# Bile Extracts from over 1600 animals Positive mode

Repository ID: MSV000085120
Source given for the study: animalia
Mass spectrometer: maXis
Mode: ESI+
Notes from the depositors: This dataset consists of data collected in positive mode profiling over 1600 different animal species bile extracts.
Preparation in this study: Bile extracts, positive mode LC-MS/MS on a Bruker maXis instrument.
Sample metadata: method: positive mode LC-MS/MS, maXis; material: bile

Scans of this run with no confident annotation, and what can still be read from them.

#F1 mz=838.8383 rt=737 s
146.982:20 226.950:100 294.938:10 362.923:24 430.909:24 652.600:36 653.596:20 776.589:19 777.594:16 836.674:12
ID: Likely salt cluster ion: C12H8O20F6Na11+. This scan alone may not settle the call. Estimated probability 0.88.

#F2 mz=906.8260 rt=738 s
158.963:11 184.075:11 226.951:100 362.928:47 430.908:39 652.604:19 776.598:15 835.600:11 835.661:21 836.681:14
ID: Likely salt cluster ion: C13H13O26Na14+. This scan alone may not settle the call. Estimated probability 0.88.

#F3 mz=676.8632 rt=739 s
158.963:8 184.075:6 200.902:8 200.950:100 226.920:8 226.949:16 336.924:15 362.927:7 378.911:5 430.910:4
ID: Likely inorganic or metal-containing ion. Estimated probability 0.80.
